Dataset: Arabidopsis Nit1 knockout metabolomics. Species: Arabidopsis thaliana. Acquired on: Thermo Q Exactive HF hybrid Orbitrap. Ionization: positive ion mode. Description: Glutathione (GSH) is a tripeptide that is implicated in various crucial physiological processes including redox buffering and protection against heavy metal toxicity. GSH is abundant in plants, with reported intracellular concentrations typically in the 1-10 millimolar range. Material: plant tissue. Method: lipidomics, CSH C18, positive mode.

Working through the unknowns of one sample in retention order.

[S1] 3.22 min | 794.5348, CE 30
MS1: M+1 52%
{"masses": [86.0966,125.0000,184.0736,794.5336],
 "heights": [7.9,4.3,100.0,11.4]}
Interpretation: Likely the lipid PC 36:6;O (C44H76NO9P, [M+H]+). Confidence 0.87.
Peak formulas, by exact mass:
794.5336 C44H77NO9P+ precursor
184.0736 C5H15NO4P+
125.0000 C2H6O4P+
86.0966 C5H12N+

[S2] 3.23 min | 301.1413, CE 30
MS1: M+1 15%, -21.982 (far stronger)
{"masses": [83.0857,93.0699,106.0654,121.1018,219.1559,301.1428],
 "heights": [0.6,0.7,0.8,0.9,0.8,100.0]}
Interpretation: Tentatively Dibutyl phthalate, CCCCOC(=O)c1ccccc1C(=O)OCCCC or a related isomer (C16H22O4, [M+Na]+). Likely class: Benzene and substituted derivatives. Another ion of the same compound would help confirm this. Confidence 0.59.
Peak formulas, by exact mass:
301.1428 C16H22NaO4+ precursor
121.1018 C9H13+ loss of C7H9NaO4
93.0699 C7H9+
83.0857 C6H11+

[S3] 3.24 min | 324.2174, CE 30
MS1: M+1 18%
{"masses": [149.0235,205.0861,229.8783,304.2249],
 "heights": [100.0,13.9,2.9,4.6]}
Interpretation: C18H30NO4+; most likely C18H26O4 as [M+NH4]+. No structure assigned. Confidence 0.96.
Peak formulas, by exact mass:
149.0235 C8H5O3+ loss of C10H25NO
Possible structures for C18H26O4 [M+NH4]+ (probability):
1-O-butyl 2-O-hexyl benzene-1,2-dicarboxylate, CCCCCCOC(=O)c1ccccc1C(=O)OCCCC: 13%
other: 87%

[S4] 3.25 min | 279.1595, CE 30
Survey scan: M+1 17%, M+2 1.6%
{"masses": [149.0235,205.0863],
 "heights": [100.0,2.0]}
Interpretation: Tentatively Dibutyl phthalate, CCCCOC(=O)c1ccccc1C(=O)OCCCC or a related isomer (C16H22O4, [M+H]+). Confidence 0.64.
Peak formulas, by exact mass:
149.0235 C8H5O3+ loss of C8H18O
Possible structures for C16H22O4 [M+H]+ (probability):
Dibutyl phthalate, CCCCOC(=O)c1ccccc1C(=O)OCCCC: 48%
Diisobutyl phthalate, CC(C)COC(=O)c1ccccc1C(=O)OCC(C)C: 7%
Octyl hydrogen phthalate, CCCCCCCCOC(=O)c1ccccc1C(=O)O: 5%
MEHP, CCCCC(CC)COC(=O)c1ccccc1C(=O)O: 4%
other: 36%

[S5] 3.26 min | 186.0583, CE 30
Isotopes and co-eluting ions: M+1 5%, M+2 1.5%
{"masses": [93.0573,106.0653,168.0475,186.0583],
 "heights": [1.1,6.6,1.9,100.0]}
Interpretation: Ion formula probably C8H12NO2S+. This spectrum alone may not be enough to confirm it. Confidence 0.72.
Peak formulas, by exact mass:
186.0583 C8H12NO2S+ precursor
168.0475 C8H10NOS+ loss of H2O
106.0653 C7H8N+ loss of CH4O2S
93.0573 C6H7N+•

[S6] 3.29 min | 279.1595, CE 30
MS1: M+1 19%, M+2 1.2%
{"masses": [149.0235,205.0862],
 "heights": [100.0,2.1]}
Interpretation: Tentatively Dibutyl phthalate, CCCCOC(=O)c1ccccc1C(=O)OCCCC or a related isomer (C16H22O4, [M+H]+). Likely class: Benzene and substituted derivatives. Confidence 0.64.
Peak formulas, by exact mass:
149.0235 C8H5O3+ loss of C8H18O
Possible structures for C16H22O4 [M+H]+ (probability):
Dibutyl phthalate, CCCCOC(=O)c1ccccc1C(=O)OCCCC: 48%
Diisobutyl phthalate, CC(C)COC(=O)c1ccccc1C(=O)OCC(C)C: 8%
Octyl hydrogen phthalate, CCCCCCCCOC(=O)c1ccccc1C(=O)O: 5%
MEHP, CCCCC(CC)COC(=O)c1ccccc1C(=O)O: 4%
other: 35%

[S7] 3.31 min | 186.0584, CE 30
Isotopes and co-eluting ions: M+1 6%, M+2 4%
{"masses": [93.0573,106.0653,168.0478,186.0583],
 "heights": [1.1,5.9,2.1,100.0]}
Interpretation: Ion formula probably C8H12NO2S+. This spectrum alone may not be enough to confirm it. Confidence 0.73.
Peak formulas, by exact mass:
186.0583 C8H12NO2S+ precursor
168.0478 C8H10NOS+ loss of H2O
106.0653 C7H8N+ loss of CH4O2S
93.0573 C6H7N+•

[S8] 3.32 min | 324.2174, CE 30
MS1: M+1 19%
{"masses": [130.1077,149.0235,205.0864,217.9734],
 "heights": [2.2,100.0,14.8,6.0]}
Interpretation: C18H30NO4+; most likely C18H26O4 as [M+NH4]+. No structure assigned. Likely class: Benzene and substituted derivatives. Confidence 0.96.
Peak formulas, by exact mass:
149.0235 C8H5O3+ loss of C10H25NO
Possible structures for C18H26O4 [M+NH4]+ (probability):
1-O-butyl 2-O-hexyl benzene-1,2-dicarboxylate, CCCCCCOC(=O)c1ccccc1C(=O)OCCCC: 13%
other: 87%

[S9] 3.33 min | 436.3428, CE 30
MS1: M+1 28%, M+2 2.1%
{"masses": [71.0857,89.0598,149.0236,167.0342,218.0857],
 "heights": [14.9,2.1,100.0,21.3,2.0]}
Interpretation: C26H46NO4+; most likely C26H42O4 as [M+NH4]+. No structure assigned. Confidence 0.93.
Peak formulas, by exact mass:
167.0342 C8H7O4+
149.0236 C8H5O3+
71.0857 C5H11+
Possible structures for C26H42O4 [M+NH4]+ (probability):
Dinonyl phthalate, CCCCCCCCCOC(=O)c1ccccc1C(=O)OCCCCCCCCC: 11%
Octyl decyl phthalate, CCCCCCCCCCOC(=O)c1ccccc1C(=O)OCCCCCCCC: 5%
1-O-heptyl 2-O-undecyl benzene-1,2-dicarboxylate, CCCCCCCCCCCOC(=O)c1ccccc1C(=O)OCCCCCCC: 4%
bis(2-ethylheptyl) benzene-1,2-dicarboxylate, CCCCCC(CC)COC(=O)c1ccccc1C(=O)OCC(CC)CCCCC: 3%
other: 77%

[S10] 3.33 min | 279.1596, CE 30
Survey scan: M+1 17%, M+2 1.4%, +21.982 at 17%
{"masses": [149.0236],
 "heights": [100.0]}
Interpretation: Tentatively Dibutyl phthalate, CCCCOC(=O)c1ccccc1C(=O)OCCCC or a related isomer (C16H22O4, [M+H]+). Confidence 0.61.
Peak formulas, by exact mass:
149.0236 C8H5O3+ loss of C8H18O
Possible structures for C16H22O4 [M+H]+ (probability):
Dibutyl phthalate, CCCCOC(=O)c1ccccc1C(=O)OCCCC: 47%
Diisobutyl phthalate, CC(C)COC(=O)c1ccccc1C(=O)OCC(C)C: 6%
Octyl hydrogen phthalate, CCCCCCCCOC(=O)c1ccccc1C(=O)O: 5%
other: 42%

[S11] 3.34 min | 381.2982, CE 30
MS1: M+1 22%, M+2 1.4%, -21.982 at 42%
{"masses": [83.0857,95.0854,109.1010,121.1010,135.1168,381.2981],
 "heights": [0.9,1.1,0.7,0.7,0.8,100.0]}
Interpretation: Likely the lipid MG 18:0 (C21H42O4, [M+Na]+). Another ion of the same compound would help confirm this. Confidence 0.73.
Peak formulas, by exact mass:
381.2981 C21H42NaO4+ precursor
135.1168 C10H15+
121.1010 C9H13+
109.1010 C8H13+
95.0854 C7H11+
83.0857 C6H11+

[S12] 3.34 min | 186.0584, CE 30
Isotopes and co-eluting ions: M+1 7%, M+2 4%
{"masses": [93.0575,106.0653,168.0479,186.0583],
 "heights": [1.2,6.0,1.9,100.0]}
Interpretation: Ion formula probably C8H12NO2S+. This spectrum alone may not be enough to confirm it. Confidence 0.82.
Peak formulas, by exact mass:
186.0583 C8H12NO2S+ precursor
168.0479 C8H10NOS+ loss of H2O
106.0653 C7H8N+ loss of CH4O2S
93.0575 C6H7N+•

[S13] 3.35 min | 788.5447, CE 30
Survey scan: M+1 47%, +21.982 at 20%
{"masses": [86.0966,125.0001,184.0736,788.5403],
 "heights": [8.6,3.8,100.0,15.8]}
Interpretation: Likely the lipid PS 36:2 (C42H78NO10P, [M+H]+). Confidence 0.84.
Peak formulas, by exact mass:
788.5403 C42H79NO10P+ precursor
184.0736 C5H15NO4P+
86.0966 C5H12N+

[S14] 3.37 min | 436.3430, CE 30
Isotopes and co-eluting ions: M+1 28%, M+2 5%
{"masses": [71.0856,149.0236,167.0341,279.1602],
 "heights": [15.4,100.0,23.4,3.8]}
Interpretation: C26H46NO4+; most likely C26H42O4 as [M+NH4]+. No structure assigned. Confidence 0.93.
Peak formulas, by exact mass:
167.0341 C8H7O4+
149.0236 C8H5O3+
71.0856 C5H11+
Possible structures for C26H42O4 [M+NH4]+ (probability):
Dinonyl phthalate, CCCCCCCCCOC(=O)c1ccccc1C(=O)OCCCCCCCCC: 11%
Octyl decyl phthalate, CCCCCCCCCCOC(=O)c1ccccc1C(=O)OCCCCCCCC: 5%
1-O-heptyl 2-O-undecyl benzene-1,2-dicarboxylate, CCCCCCCCCCCOC(=O)c1ccccc1C(=O)OCCCCCCC: 4%
bis(2-ethylheptyl) benzene-1,2-dicarboxylate, CCCCCC(CC)COC(=O)c1ccccc1C(=O)OCC(CC)CCCCC: 3%
other: 77%

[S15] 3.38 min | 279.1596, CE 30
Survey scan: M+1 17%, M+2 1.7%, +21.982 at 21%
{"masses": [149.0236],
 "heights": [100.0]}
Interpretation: Tentatively Dibutyl phthalate, CCCCOC(=O)c1ccccc1C(=O)OCCCC or a related isomer (C16H22O4, [M+H]+). Confidence 0.62.
Peak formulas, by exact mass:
149.0236 C8H5O3+ loss of C8H18O
Possible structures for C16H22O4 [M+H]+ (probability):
Dibutyl phthalate, CCCCOC(=O)c1ccccc1C(=O)OCCCC: 48%
Diisobutyl phthalate, CC(C)COC(=O)c1ccccc1C(=O)OCC(C)C: 7%
Octyl hydrogen phthalate, CCCCCCCCOC(=O)c1ccccc1C(=O)O: 5%
MEHP, CCCCC(CC)COC(=O)c1ccccc1C(=O)O: 4%
other: 36%

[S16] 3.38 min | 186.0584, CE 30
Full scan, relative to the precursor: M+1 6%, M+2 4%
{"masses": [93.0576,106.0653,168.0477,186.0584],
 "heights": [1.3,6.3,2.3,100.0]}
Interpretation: Ion formula probably C8H12NO2S+. This spectrum alone may not be enough to confirm it. Confidence 0.81.
Peak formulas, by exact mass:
186.0584 C8H12NO2S+ precursor
168.0477 C8H10NOS+ loss of H2O
106.0653 C7H8N+ loss of CH4O2S
93.0576 C6H7N+•

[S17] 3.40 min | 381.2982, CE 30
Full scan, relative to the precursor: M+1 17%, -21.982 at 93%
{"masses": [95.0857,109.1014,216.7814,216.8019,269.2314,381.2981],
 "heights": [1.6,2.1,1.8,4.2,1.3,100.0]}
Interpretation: Ion formula probably C21H42NaO4+. A better scan would help confirm this.

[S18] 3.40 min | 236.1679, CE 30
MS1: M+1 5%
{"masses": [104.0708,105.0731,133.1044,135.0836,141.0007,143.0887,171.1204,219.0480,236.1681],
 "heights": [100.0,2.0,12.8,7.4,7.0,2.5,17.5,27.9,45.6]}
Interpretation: Tentative formulas, best first: C11H26NO2S+ 0.70. If C11H26NO2S+: fragment formulas: 171.1204 C10H19S+, 135.0836 C6H15OS+, 133.1044 C7H17S+, 104.0708 C4H10NO2+.

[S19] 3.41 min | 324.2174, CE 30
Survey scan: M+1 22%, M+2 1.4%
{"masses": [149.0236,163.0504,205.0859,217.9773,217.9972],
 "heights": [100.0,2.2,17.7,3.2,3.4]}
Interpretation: C18H30NO4+; most likely C18H26O4 as [M+NH4]+. No structure assigned. Confidence 0.96.
Peak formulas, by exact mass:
149.0236 C8H5O3+ loss of C10H25NO
Possible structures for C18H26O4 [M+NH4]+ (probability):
1-O-butyl 2-O-hexyl benzene-1,2-dicarboxylate, CCCCCCOC(=O)c1ccccc1C(=O)OCCCC: 13%
other: 87%

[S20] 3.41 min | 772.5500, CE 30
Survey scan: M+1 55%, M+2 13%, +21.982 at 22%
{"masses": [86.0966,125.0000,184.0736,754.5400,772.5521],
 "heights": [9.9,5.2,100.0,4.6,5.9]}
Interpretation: Likely the lipid PC 34:3;O (C42H78NO9P, [M+H]+). Confidence 0.87.
Peak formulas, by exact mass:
772.5521 C42H79NO9P+ precursor
754.5400 C42H77NO8P+ loss of H2O
184.0736 C5H15NO4P+
125.0000 C2H6O4P+
86.0966 C5H12N+

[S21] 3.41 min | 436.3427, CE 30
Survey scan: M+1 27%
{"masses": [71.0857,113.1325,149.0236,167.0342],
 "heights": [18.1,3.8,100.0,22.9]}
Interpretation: C26H46NO4+; most likely C26H42O4 as [M+NH4]+. No structure assigned. Likely class: Benzene and substituted derivatives. Confidence 0.93.
Peak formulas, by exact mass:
167.0342 C8H7O4+
149.0236 C8H5O3+
71.0857 C5H11+
Possible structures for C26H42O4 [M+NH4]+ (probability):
Dinonyl phthalate, CCCCCCCCCOC(=O)c1ccccc1C(=O)OCCCCCCCCC: 11%
Octyl decyl phthalate, CCCCCCCCCCOC(=O)c1ccccc1C(=O)OCCCCCCCC: 5%
1-O-heptyl 2-O-undecyl benzene-1,2-dicarboxylate, CCCCCCCCCCCOC(=O)c1ccccc1C(=O)OCCCCCCC: 4%
bis(2-ethylheptyl) benzene-1,2-dicarboxylate, CCCCCC(CC)COC(=O)c1ccccc1C(=O)OCC(CC)CCCCC: 3%
other: 77%

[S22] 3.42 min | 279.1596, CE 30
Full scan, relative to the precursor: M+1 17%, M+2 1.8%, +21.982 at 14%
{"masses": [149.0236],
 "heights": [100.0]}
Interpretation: Tentatively Dibutyl phthalate, CCCCOC(=O)c1ccccc1C(=O)OCCCC or a related isomer (C16H22O4, [M+H]+). Likely class: Benzene and substituted derivatives. Confidence 0.61.
Peak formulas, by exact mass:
149.0236 C8H5O3+ loss of C8H18O
Possible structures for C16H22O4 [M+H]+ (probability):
Dibutyl phthalate, CCCCOC(=O)c1ccccc1C(=O)OCCCC: 47%
Diisobutyl phthalate, CC(C)COC(=O)c1ccccc1C(=O)OCC(C)C: 6%
Octyl hydrogen phthalate, CCCCCCCCOC(=O)c1ccccc1C(=O)O: 4%
other: 43%

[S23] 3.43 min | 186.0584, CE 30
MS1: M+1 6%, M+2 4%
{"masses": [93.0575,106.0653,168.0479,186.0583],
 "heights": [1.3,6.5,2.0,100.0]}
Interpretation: Ion formula probably C8H12NO2S+. This spectrum alone may not be enough to confirm it. Confidence 0.81.
Peak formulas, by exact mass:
186.0583 C8H12NO2S+ precursor
168.0479 C8H10NOS+ loss of H2O
106.0653 C7H8N+ loss of CH4O2S
93.0575 C6H7N+•

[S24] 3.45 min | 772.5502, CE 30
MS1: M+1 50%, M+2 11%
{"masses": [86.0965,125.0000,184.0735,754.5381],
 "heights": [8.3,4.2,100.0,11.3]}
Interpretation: Likely the lipid PC 34:3;O (C42H78NO9P, [M+H]+). Confidence 0.86.
Peak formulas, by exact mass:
754.5381 C42H77NO8P+ loss of H2O
184.0735 C5H15NO4P+
125.0000 C2H6O4P+
86.0965 C5H12N+

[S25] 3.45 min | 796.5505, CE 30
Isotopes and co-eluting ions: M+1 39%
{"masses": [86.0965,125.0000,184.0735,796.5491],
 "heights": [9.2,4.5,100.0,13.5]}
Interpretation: C44H79NO9P+; most likely C44H78NO9P as [M+H]+. No structure assigned. Likely class: Glycerophospholipids. Confidence 0.79.
Peak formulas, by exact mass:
796.5491 C44H79NO9P+ precursor
184.0735 C5H15NO4P+
125.0000 C2H6O4P+
86.0965 C5H12N+
